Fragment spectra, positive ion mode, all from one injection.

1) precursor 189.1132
strong (>30%): 148.0867 [C8H10N3+ (C2H3N lost)] 149.0238 189.1140 [C10H13N4+ precursor]
medium (5-30%): 107.0603 [C6H7N2+ (C4H6N2 lost)] 172.0870 [C10H10N3+ (NH3 lost)]
Which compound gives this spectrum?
The ion is C10H13N4+. (p = 0.92). Retention time: 8.9 min.

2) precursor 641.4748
strong (>30%): 234.1487 [C14H20NO2+] 280.1538 [C15H22NO4+]
medium (5-30%): 176.1428 [C12H18N+] 188.0903 207.1382 [C13H19O2+] 262.1435 [C15H20NO3+] 588.5926
weak (<5%): 188.2383 265.3152 277.3243
What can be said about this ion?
Ion formula probably C35H65N2O8+. (p = 0.68). Retention time: 8.9 min.

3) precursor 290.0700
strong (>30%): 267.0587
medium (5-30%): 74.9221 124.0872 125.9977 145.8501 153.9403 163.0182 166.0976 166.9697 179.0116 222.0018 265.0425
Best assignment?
No confident match or formula. Retention time: 8.9 min.

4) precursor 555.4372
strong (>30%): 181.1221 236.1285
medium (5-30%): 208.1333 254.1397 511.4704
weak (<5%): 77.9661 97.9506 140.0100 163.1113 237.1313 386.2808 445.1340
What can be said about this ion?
Tentative formulas, best first: C31H59N2O6+ 0.78. Under C31H59N2O6+: assigned ions: 254.1397 C13H20NO4+, 236.1285 C13H18NO3+, 208.1333 C12H18NO2+, 181.1221 C11H17O2+. Retention time: 8.9 min.

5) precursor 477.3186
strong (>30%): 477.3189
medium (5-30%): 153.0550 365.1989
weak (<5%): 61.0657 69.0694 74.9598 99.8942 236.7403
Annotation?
No confident match or formula. Retention time: 8.9 min.

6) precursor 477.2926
strong (>30%): 253.0416 309.1051 [C16H19FO3P+ (C12H24 lost)] 365.1680 [C20H27FO3P+ (C8H16 lost)]
medium (5-30%): 57.0704 [C4H9+] 113.9106 151.1950 155.2046 311.8114
Annotation?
Ion formula probably C28H43FO3P+. (p = 0.62). Retention time: 9.4 min.
Possible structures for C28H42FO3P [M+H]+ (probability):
- CC(C)(C)c1ccc(OP(=O)(F)Oc2ccc(C(C)(C)C)cc2C(C)(C)C)c(C(C)(C)C)c1 (0.49)
- none of these (0.51)

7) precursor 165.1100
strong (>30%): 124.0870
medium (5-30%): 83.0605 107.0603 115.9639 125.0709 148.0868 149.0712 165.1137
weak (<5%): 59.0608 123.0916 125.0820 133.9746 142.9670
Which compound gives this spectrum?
No annotation. Retention time: 11.7 min.

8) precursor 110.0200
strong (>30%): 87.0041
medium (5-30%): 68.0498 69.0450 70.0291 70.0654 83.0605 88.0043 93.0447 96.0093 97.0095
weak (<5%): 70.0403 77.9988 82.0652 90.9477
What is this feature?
No confident match or formula. Retention time: 11.8 min.

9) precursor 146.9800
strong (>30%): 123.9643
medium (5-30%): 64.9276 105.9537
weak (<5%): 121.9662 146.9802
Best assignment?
Likely magnesium adduct ion: MgC2H4N2O2Cl+. (p = 0.69). Retention time: 11.8 min.

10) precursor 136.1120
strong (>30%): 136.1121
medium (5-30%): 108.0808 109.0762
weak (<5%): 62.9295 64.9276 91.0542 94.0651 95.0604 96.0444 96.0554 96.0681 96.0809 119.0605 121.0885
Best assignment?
The ion is C9H14N+. Retention time: 11.8 min.

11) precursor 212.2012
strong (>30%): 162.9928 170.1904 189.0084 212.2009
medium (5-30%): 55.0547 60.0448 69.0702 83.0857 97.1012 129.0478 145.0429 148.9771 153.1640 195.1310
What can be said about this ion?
The ion is C13H26NO+. Much of the strong signal is not assigned to this ion. Retention time: 11.8 min.

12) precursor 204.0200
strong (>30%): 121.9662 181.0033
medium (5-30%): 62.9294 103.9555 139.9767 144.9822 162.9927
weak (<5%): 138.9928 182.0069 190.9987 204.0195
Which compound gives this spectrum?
Reads as metal adduct ion. (p = 0.71). Retention time: 11.8 min.

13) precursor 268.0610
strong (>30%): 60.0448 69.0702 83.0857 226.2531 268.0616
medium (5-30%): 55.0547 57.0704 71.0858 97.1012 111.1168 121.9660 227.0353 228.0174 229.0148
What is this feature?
No annotation. Retention time: 11.8 min.

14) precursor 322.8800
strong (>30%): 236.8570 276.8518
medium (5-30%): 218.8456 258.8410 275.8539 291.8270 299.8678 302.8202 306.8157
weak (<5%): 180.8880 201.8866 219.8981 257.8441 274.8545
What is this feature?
Reads as inorganic or metal-containing ion. (p = 0.80). Retention time: 11.9 min.

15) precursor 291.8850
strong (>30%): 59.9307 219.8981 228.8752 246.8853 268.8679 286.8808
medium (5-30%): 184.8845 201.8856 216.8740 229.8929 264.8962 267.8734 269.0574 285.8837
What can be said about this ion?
Reads as inorganic or metal-containing ion. (p = 0.80). Retention time: 11.9 min.

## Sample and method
MS platform: Q Exactive
Study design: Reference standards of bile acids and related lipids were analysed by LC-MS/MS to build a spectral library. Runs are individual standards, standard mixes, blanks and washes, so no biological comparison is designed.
Sample metadata: method: C18 reverse phase, positive ESI, Q Exactive; run type: standard; material: cholic acid
Study: ONR Primary Bile acids
